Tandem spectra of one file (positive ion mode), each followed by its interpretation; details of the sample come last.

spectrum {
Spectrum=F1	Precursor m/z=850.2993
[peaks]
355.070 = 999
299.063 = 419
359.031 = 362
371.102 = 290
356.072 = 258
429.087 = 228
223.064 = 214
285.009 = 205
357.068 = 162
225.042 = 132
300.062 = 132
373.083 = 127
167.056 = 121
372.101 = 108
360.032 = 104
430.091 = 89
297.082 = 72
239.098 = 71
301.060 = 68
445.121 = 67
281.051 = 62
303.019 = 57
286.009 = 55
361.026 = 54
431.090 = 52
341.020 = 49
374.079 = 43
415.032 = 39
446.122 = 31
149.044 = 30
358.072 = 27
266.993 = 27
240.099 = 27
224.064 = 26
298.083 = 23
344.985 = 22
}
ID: Reads as siloxane background ion. (p = 0.95). It comes off at 14.3 min.

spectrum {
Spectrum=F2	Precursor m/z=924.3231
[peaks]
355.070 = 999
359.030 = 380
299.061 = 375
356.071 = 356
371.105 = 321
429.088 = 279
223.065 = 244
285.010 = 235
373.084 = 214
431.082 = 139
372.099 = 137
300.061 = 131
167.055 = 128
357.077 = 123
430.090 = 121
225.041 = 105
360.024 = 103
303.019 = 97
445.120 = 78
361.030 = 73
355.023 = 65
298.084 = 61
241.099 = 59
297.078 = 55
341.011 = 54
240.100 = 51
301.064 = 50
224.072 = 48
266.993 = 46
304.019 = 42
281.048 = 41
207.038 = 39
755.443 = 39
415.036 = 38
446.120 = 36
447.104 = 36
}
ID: Reads as siloxane background ion. (p = 0.95). It comes off at 15.1 min.

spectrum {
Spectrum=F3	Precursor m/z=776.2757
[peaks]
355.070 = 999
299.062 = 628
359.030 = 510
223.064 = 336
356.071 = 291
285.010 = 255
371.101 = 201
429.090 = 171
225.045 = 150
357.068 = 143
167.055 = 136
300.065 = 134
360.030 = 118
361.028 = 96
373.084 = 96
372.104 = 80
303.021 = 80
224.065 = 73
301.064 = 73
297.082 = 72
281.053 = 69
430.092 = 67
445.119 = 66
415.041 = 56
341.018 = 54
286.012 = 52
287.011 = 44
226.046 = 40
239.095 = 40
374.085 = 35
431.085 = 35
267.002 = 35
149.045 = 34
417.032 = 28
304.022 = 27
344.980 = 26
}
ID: Reads as siloxane background ion. (p = 0.95). It comes off at 13.5 min.

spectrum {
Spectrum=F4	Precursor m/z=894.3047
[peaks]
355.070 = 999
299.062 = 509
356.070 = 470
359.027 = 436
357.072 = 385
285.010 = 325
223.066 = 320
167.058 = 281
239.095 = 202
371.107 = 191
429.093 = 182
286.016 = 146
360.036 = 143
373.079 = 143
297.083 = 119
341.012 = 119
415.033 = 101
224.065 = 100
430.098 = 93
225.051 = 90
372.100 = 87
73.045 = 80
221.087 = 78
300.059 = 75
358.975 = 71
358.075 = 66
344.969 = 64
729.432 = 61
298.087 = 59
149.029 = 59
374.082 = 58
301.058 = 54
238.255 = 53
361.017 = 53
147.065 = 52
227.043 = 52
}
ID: Reads as siloxane background ion. (p = 0.95). It comes off at 14.3 min.

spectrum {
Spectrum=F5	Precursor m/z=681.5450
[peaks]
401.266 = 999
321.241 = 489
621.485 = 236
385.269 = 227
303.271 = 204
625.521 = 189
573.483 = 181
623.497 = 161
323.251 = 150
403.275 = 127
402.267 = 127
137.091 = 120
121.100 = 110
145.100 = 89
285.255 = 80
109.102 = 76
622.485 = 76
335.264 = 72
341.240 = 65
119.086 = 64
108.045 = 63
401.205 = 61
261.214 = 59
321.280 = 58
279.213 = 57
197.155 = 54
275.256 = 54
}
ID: Best ion formula, uncertain: C44H73O5+. (p = 0.81). It comes off at 14.7 min.
Peak formulas, by exact mass: 109.102 C8H13+; 119.086 C9H11+; 121.100 C9H13+; 145.100 C11H13+; 197.155 C12H21O2+; 275.256 C16H35O3+; 285.255 C21H33+; 303.271 C21H35O+; 321.241 C20H33O3+; 321.280 C21H37O2+; 401.266 C25H37O4+; 573.483 C37H65O4+; 621.485 C41H65O4+; 623.497 C41H67O4+; 625.521 C41H69O4+

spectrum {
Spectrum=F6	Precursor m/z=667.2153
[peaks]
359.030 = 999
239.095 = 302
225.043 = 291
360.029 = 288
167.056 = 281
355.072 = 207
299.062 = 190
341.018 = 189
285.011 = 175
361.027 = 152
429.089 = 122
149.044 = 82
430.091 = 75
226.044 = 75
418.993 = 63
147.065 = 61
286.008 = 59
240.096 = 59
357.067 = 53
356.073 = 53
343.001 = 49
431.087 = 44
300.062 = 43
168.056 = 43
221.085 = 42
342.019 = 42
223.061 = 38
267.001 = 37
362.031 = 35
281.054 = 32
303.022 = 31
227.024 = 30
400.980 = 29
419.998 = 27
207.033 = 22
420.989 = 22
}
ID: Reads as siloxane background ion. (p = 0.95). It comes off at 12.6 min.

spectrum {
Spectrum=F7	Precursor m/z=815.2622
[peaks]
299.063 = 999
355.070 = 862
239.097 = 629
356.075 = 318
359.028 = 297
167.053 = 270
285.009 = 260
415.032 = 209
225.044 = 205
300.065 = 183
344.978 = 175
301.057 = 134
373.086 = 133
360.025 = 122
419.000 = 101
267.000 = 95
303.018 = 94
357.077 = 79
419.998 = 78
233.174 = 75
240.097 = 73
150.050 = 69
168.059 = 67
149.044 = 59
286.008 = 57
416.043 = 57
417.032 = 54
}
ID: Reads as siloxane background ion. (p = 0.95). It comes off at 14.3 min.

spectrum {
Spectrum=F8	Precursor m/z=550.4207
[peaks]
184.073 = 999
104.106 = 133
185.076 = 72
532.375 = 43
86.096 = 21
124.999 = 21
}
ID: Tentatively the lipid LPC O-21:1 (C29H60NO6P, [M+H]+). (p = 0.52). It comes off at 7.3 min.
Peak formulas, by exact mass: 104.106 C5H14NO+; 184.073 C5H15NO4P+

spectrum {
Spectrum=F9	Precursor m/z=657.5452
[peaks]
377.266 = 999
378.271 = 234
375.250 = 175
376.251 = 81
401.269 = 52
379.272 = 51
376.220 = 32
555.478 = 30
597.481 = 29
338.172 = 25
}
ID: Best ion formula, uncertain: C42H73O5+. Another ion of the same compound would help confirm this. (p = 0.53). It comes off at 15.4 min.
Peak formulas, by exact mass: 375.250 C23H35O4+; 377.266 C23H37O4+; 401.269 C25H37O4+

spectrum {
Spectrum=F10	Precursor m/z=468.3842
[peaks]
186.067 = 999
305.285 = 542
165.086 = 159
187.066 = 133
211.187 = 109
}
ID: Ion formula C29H51NNaO2+; adduct and structure open. Another ion of the same compound would help confirm this. It comes off at 11.2 min.

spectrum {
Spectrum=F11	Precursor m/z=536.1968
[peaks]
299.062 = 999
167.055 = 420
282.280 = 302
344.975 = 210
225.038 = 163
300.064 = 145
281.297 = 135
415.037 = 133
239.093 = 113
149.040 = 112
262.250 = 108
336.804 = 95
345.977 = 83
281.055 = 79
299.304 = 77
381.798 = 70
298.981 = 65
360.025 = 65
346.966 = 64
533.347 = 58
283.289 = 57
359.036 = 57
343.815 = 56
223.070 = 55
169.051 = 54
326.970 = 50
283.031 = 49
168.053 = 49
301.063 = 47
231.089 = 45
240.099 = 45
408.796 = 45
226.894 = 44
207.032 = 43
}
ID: Reads as siloxane background ion. (p = 0.95). It comes off at 14.5 min.

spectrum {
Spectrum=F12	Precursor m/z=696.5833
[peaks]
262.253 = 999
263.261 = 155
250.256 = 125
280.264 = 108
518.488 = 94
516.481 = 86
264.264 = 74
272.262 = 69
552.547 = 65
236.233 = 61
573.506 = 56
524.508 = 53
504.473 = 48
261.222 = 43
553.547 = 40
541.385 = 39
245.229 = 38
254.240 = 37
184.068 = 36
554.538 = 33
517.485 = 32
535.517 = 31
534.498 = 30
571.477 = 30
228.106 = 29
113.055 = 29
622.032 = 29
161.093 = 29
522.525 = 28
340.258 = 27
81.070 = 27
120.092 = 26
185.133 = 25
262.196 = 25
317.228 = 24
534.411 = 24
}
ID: Tentatively the lipid HexCer 35:1;O2 (C41H79NO8, [M+H-H2O]+). This scan alone may not settle the call. (p = 0.55). It comes off at 12.3 min.
Peak formulas, by exact mass: 261.222 C18H29O+; 262.253 C18H32N+; 280.264 C18H34NO+; 504.473 C33H62NO2+; 516.481 C34H62NO2+; 518.488 C34H64NO2+; 524.508 C33H66NO3+; 552.547 C39H70N+; 573.506 C34H69O6+

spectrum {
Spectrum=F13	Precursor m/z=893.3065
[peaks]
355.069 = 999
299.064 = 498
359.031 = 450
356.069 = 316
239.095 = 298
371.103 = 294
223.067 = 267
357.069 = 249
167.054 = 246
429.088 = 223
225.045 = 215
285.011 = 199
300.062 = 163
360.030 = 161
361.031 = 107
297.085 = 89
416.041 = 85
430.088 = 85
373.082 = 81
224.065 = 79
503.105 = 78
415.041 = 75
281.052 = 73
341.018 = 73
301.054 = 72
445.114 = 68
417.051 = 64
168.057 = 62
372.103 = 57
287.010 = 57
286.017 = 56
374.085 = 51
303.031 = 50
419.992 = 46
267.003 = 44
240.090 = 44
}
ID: Reads as siloxane background ion. (p = 0.95). It comes off at 14.3 min.

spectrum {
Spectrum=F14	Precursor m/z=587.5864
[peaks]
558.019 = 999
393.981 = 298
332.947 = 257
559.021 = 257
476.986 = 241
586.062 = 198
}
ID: Ion formula C37H76N2NaO+; adduct and structure open. Another ion of the same compound would help confirm this. It comes off at 14.1 min.

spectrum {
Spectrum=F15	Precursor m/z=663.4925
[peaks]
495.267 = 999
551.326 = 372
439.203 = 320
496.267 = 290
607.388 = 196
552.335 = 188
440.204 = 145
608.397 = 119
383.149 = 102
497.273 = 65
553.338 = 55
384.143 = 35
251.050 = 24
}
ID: Ion formula C36H68N2NaO7+; adduct and structure open. Another ion of the same compound would help confirm this. Some main peaks are unassigned, so the spectrum may be mixed. It comes off at 15.7 min.

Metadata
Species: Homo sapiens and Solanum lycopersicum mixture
Instrument: maXis
Preparation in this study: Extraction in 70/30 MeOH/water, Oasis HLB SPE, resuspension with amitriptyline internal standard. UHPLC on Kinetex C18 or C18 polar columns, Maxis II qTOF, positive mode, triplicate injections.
Serum percent: 25
Material: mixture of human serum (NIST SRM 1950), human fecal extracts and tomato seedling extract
Extract: 70/30 methanol/water, SPE Oasis HLB
Project: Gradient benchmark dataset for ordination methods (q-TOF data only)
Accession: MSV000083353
